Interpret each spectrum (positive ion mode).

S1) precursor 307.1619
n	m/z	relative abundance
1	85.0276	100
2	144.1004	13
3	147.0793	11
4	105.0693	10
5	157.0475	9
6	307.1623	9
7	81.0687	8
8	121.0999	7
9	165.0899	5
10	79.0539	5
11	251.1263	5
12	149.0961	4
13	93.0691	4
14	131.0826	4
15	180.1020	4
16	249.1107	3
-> Tentative composition C14H24N2NaO4+. Class: Carboxylic acids and derivatives. Another ion of the same compound would help confirm this. RT 233 s.
Annotated peaks: 307.1623 C14H24N2NaO4+ (precursor); 251.1263 C14H19O4+ (loss of H5N2Na); 165.0899 C10H13O2+; 157.0475 C7H9O4+; 147.0793 C10H11O+; 144.1004 C7H14NO2+; 121.0999 C9H13+; 105.0693 C8H9+; 93.0691 C7H9+; 85.0276 C4H5O2+; 81.0687 C6H9+; 79.0539 C6H7+

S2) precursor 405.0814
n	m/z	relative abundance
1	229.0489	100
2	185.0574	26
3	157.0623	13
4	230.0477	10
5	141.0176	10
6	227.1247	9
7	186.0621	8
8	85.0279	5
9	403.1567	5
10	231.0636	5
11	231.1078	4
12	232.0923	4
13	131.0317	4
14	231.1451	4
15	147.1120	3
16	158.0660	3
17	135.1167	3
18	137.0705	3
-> Losses from the precursor: C6H8O6 to 229.0489. By mass alone: 141.0176 C6H5O4+, 85.0279 C4H5O2+. RT 183 s.

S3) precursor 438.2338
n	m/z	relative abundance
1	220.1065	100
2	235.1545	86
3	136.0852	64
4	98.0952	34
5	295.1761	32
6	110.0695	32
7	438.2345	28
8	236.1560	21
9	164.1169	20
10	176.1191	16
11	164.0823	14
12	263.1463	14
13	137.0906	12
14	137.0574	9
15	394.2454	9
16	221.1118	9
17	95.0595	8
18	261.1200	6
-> Losses from the precursor: C8H13NO5 to 235.1545. By mass alone: 136.0852 C7H10N3+, 110.0695 C5H8N3+, 98.0952 C6H12N+, 95.0595 C5H7N2+. RT 175 s.

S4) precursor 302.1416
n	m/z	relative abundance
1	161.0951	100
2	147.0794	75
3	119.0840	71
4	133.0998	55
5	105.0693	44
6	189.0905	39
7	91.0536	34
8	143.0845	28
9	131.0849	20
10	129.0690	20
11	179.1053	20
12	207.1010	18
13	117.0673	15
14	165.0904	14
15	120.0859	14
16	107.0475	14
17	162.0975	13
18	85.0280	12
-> Ion C14H24NO4S+, likely [M+NH4]+ of C14H20O4S; structure open. RT 197 s.
Annotated peaks: 207.1010 C12H15O3+ (loss of C2H9NOS); 189.0905 C12H13O2+; 179.1053 C11H15O2+; 165.0904 C10H13O2+; 161.0951 C11H13O+; 147.0794 C10H11O+; 143.0845 C11H11+; 133.0998 C10H13+; 131.0849 C10H11+; 129.0690 C10H9+; 119.0840 C9H11+; 107.0475 C7H7O+; 105.0693 C8H9+; 91.0536 C7H7+; 85.0280 C4H5O2+

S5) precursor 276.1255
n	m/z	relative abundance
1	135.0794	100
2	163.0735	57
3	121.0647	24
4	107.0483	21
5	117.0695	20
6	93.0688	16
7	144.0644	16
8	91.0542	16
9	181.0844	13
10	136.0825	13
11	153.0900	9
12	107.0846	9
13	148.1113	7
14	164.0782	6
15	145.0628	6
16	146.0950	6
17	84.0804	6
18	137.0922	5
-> Tentative composition C12H22NO4S+. RT 163 s.
Annotated peaks: 181.0844 C10H13O3+ (loss of C2H9NOS); 163.0735 C10H11O2+; 153.0900 C9H13O2+; 145.0628 C10H9O+; 135.0794 C9H11O+; 121.0647 C8H9O+; 117.0695 C9H9+; 107.0846 C8H11+; 107.0483 C7H7O+; 93.0688 C7H9+; 91.0542 C7H7+

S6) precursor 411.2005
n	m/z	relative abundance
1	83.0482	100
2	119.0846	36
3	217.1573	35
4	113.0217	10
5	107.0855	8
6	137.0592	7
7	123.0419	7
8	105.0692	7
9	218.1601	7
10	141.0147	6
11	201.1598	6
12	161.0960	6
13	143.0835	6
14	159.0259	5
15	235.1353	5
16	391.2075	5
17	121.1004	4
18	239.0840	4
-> Tentative composition C21H31O8+. RT 230 s.
Annotated peaks: 217.1573 C15H21O+; 143.0835 C11H11+; 137.0592 C8H9O2+; 121.1004 C9H13+; 119.0846 C9H11+; 113.0217 C5H5O3+; 107.0855 C8H11+; 105.0692 C8H9+; 83.0482 C5H7O+

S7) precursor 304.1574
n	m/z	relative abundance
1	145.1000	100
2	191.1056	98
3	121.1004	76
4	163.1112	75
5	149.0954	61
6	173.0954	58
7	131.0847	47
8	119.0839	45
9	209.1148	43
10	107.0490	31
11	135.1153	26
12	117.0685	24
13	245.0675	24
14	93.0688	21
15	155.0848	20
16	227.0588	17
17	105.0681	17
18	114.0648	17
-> Formula candidates: C14H26NO4S+ (score 0.65, explains 89%). The first would be C14H25NO4S as [M+H]+. Under C14H26NO4S+: assigned ions: 209.1148 C12H17O3+, 191.1056 C12H15O2+, 173.0954 C12H13O+, 163.1112 C11H15O+, 155.0848 C12H11+, 149.0954 C10H13O+, 145.1000 C11H13+, 135.1153 C10H15+, 131.0847 C10H11+, 121.1004 C9H13+, 119.0839 C9H11+, 117.0685 C9H9+, 107.0490 C7H7O+, 105.0681 C8H9+, 93.0688 C7H9+. RT 207 s.

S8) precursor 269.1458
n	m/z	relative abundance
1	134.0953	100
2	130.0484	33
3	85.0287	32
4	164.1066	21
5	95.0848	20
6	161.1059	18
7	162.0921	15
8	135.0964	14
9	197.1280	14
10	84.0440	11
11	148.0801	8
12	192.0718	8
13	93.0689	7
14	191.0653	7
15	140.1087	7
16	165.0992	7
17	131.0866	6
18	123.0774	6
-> Ion C13H21N2O4+, likely [M+H]+ of C13H20N2O4; structure open. RT 181 s.
Annotated peaks: 197.1280 C10H17N2O2+ (loss of C3H4O2); 164.1066 C10H14NO+; 161.1059 C10H13N2+; 134.0953 C9H12N+; 130.0484 C5H8NO3+; 95.0848 C7H11+; 93.0689 C7H9+; 85.0287 C4H5O2+; 84.0440 C4H6NO+

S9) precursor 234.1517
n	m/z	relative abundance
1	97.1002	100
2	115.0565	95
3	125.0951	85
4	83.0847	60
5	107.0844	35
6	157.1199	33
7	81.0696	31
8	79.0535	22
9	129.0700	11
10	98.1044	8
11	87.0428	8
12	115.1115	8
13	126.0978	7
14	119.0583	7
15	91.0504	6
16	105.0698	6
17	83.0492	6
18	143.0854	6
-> Tentative composition C11H24NO2S+. The call may need more than this one scan. RT 238 s.
Annotated peaks: 125.0951 C8H13O+; 115.1115 C7H15O+; 115.0565 C6H11S+; 107.0844 C8H11+; 105.0698 C8H9+; 97.1002 C7H13+; 87.0428 C4H7O2+; 83.0847 C6H11+; 83.0492 C5H7O+; 81.0696 C6H9+; 79.0535 C6H7+

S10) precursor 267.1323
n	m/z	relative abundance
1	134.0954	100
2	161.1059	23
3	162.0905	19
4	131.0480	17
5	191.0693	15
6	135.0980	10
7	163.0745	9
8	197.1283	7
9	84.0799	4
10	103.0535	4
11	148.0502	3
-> Tentative composition C13H19N2O4+. The call may need more than this one scan. RT 194 s.
Candidates for C13H18N2O4 [M+H]+, with the chance of each: COC(=O)c1cc(NC(CC(C)C)C(=O)O)ccn1, p=0.11; COC(=O)c1ccc(NC(CC(C)C)C(=O)O)cn1 (in silico), p=0.09; not listed, p=0.80
Annotated peaks: 191.0693 C11H11O3+ (loss of C2H8N2O); 163.0745 C10H11O2+; 162.0905 C10H12NO+; 161.1059 C10H13N2+; 134.0954 C9H12N+; 131.0480 C9H7O+; 84.0799 C5H10N+

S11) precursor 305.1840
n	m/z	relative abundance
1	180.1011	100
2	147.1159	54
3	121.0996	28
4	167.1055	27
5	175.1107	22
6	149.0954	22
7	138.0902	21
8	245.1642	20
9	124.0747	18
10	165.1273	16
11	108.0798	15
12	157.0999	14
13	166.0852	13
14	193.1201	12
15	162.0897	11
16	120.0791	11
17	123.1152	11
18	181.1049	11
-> Ion formula C17H25N2O3+; adduct and structure open. A better scan would help confirm this. RT 218 s.
Annotated peaks: 245.1642 C15H21N2O+ (loss of C2H4O2); 193.1201 C12H17O2+; 180.1011 C10H14NO2+; 175.1107 C12H15O+; 167.1055 C10H15O2+; 166.0852 C9H12NO2+; 162.0897 C10H12NO+; 157.0999 C12H13+; 149.0954 C10H13O+; 147.1159 C11H15+; 138.0902 C8H12NO+; 124.0747 C7H10NO+; 123.1152 C9H15+; 121.0996 C9H13+; 120.0791 C8H10N+; 108.0798 C7H10N+

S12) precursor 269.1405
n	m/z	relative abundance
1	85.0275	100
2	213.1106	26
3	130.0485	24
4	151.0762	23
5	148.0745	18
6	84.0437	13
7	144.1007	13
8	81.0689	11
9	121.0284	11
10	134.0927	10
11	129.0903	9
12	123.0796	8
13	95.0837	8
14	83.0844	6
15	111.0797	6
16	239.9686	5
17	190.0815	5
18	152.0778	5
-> By mass alone: 123.0796 C8H11O+, 84.0437 C4H6NO+, 83.0844 C6H11+, 81.0689 C6H9+. RT 177 s.

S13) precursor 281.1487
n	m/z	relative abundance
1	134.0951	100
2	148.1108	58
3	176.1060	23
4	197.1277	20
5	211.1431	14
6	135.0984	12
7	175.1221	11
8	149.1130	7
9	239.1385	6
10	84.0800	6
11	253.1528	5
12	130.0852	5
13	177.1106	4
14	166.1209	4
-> Ion C14H21N2O4+, likely [M+H]+ of C14H20N2O4; structure open. RT 213 s.
Candidates for C14H20N2O4 [M+H]+, with the chance of each: CC(=O)NC(CCCCn1c(C)ccc1C=O)C(=O)O (in silico), p=0.17; not listed, p=0.83
Annotated peaks: 253.1528 C13H21N2O3+ (loss of CO); 239.1385 C12H19N2O3+ (loss of C2H2O); 211.1431 C11H19N2O2+ (loss of C3H2O2); 197.1277 C10H17N2O2+ (loss of C4H4O2); 176.1060 C11H14NO+; 175.1221 C11H15N2+; 148.1108 C10H14N+; 134.0951 C9H12N+; 130.0852 C6H12NO2+; 84.0800 C5H10N+

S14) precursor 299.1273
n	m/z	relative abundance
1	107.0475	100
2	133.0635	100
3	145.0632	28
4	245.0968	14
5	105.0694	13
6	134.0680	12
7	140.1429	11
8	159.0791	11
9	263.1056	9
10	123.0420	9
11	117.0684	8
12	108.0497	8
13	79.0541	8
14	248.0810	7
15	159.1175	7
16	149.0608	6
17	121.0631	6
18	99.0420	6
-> [M+H]+ of C18H18O4, probably Enterolactone, O=C1OCC(Cc2cccc(O)c2)C1Cc1cccc(O)c1. Class: Furanoid lignans. RT 221 s.
Candidates for C18H18O4 [M+H]+, with the chance of each: Enterolactone, O=C1OCC(Cc2cccc(O)c2)C1Cc1cccc(O)c1, p=0.87; not listed, p=0.13
Annotated peaks: 263.1056 C18H15O2+ (loss of 2 H2O); 159.0791 C11H11O+; 145.0632 C10H9O+; 133.0635 C9H9O+; 123.0420 C7H7O2+; 121.0631 C8H9O+; 117.0684 C9H9+; 107.0475 C7H7O+ from *Cc1cccc(O)c1; 105.0694 C8H9+; 79.0541 C6H7+

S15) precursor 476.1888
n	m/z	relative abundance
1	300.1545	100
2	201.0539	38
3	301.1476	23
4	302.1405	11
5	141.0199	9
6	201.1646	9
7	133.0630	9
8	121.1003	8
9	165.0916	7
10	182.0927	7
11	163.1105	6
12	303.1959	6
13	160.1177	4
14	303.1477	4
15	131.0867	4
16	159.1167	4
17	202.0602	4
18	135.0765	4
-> Ion C22H31NNaO9+, likely [M+Na]+ of C22H31NO9; structure open. Another ion of the same compound would help confirm this. RT 232 s.
Annotated peaks: 302.1405 C10H24NO9+; 301.1476 C11H25O9+; 300.1545 C16H23NNaO3+; 201.0539 C12H9O3+; 182.0927 C11H13NNa+; 163.1105 C11H15O+; 133.0630 C9H9O+; 121.1003 C9H13+

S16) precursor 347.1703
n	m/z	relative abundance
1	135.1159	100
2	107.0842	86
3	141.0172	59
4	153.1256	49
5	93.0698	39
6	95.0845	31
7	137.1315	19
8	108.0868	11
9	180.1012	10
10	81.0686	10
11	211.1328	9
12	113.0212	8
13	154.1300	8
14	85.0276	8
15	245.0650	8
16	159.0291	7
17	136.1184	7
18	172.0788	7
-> Ion C16H27O8+, likely [M+H]+ of C16H26O8; structure open. RT 208 s.
Annotated peaks: 245.0650 C10H13O7+; 153.1256 C10H17O+; 141.0172 C6H5O4+; 137.1315 C10H17+; 135.1159 C10H15+; 107.0842 C8H11+; 95.0845 C7H11+; 93.0698 C7H9+; 85.0276 C4H5O2+; 81.0686 C6H9+

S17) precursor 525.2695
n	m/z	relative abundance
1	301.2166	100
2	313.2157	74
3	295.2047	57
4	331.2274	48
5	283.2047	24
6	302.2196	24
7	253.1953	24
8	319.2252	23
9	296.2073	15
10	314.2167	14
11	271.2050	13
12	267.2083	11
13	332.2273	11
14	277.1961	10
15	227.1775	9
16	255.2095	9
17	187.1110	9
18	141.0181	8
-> Tentative composition C27H41O10+. A better scan would help confirm this. RT 240 s.

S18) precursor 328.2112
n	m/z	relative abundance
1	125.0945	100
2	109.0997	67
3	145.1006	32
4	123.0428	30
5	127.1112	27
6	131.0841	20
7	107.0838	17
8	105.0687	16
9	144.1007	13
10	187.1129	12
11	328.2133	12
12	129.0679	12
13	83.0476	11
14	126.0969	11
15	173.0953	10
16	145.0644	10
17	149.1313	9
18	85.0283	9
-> Tentative composition C17H30NO5+. RT 222 s.
Annotated peaks: 173.0953 C12H13O+; 149.1313 C11H17+; 145.1006 C11H13+; 145.0644 C10H9O+; 144.1007 C7H14NO2+; 131.0841 C10H11+; 129.0679 C10H9+; 127.1112 C8H15O+; 125.0945 C8H13O+; 123.0428 C7H7O2+; 109.0997 C8H13+; 107.0838 C8H11+; 105.0687 C8H9+; 85.0283 C4H5O2+; 83.0476 C5H7O+

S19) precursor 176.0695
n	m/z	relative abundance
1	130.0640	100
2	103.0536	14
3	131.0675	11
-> [M+H]+ of C10H9NO2, probably Indole-3-acetic acid, O=C(O)Cc1c[nH]c2ccccc12. Class: Indoles and derivatives. RT 198 s.
Candidates for C10H9NO2 [M+H]+, with the chance of each: Indole-3-acetic acid, O=C(O)Cc1c[nH]c2ccccc12, p=0.71; not listed, p=0.29
Annotated peaks: 130.0640 C9H8N+ indolylmethyl (quinolinium); 103.0536 C8H7+ (loss of C2H3NO2)

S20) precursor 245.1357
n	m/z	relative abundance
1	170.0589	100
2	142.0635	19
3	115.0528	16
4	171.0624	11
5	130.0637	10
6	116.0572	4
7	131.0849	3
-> By mass alone: 115.0528 C9H7+. RT 189 s.

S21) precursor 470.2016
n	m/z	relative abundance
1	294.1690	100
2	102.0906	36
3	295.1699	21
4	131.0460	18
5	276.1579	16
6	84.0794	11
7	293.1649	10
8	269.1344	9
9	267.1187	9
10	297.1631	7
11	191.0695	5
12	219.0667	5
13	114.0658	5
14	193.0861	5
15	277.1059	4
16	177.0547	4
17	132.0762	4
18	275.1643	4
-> Tentative composition C22H32NO10+. RT 186 s.
Annotated peaks: 294.1690 C16H24NO4+; 277.1059 C15H17O5+; 276.1579 C16H22NO3+; 269.1344 C14H21O5+; 191.0695 C11H11O3+; 102.0906 C5H12NO+; 84.0794 C5H10N+

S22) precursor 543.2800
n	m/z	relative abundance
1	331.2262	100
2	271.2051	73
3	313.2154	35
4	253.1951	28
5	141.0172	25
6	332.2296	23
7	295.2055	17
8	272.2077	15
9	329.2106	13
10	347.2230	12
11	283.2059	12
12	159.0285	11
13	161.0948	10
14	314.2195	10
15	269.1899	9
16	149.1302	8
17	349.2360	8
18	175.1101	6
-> Tentative composition C27H43O11+. Another ion of the same compound would help confirm this. RT 235 s.

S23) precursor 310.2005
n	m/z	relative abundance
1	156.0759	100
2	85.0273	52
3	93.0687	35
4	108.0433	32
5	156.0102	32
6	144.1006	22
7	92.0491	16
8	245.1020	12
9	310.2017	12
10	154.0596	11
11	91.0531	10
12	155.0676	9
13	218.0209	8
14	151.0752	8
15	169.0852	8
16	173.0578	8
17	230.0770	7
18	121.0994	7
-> Tentatively the lipid CAR 10:3 (C17H27NO4, [M+H]+). RT 227 s.
Annotated peaks: 310.2017 C17H28NO4+ (precursor); 169.0852 C9H13O3+; 144.1006 C7H14NO2+; 121.0994 C9H13+; 108.0433 C6H6NO+; 93.0687 C7H9+; 92.0491 C6H6N+; 91.0531 C7H7+; 85.0273 C4H5O2+

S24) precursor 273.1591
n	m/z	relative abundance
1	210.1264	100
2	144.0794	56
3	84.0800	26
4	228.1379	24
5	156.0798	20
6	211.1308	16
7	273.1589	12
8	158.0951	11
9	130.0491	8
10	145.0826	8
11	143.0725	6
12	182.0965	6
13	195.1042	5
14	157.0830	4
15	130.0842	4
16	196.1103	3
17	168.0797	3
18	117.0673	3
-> Formula candidates: C16H21N2O2+ (score 0.89, explains 63%). The first would be C16H20N2O2 as [M+H]+. Under C16H21N2O2+: fragment formulas: 210.1264 C15H16N+, 158.0951 C11H12N+, 156.0798 C11H10N+, 144.0794 C10H10N+, 84.0800 C5H10N+. RT 231 s.

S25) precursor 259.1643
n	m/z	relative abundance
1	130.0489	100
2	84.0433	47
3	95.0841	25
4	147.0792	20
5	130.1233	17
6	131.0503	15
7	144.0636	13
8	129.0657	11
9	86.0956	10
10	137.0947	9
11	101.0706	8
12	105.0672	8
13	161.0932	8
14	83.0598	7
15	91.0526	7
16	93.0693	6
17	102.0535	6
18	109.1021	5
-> [M+H]+ of C12H22N2O4; a weak lead is 4-methylhexanoylglutamine, CCC(C)CCC(=O)NC(CCC(N)=O)C(=O)O or something close to it. Class: Carboxylic acids and derivatives. RT 189 s.
Candidates for C12H22N2O4 [M+H]+, with the chance of each: Gln-C7:0, CCCCCCC(=O)NC(CCC(N)=O)C(=O)O, p=0.30; 4-methylhexanoylglutamine, CCC(C)CCC(=O)NC(CCC(N)=O)C(=O)O, p=0.14; CC(C)CCCC(=O)NC(CCC(N)=O)C(=O)O (in silico), p=0.04; not listed, p=0.52
Annotated peaks: 147.0792 C10H11O+; 144.0636 C6H10NO3+; 137.0947 C9H13O+; 130.0489 C5H8NO3+; 129.0657 C5H9N2O2+; 102.0535 C4H8NO2+; 101.0706 C4H9N2O+; 95.0841 C7H11+; 93.0693 C7H9+; 91.0526 C7H7+; 86.0956 C5H12N+; 84.0433 C4H6NO+; 83.0598 C4H7N2+

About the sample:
Species: Homo sapiens
MS platform: maXis
Run details: material: urine; treatment: flash freeze
Project: Urine Storage Study 5.16.22
MassIVE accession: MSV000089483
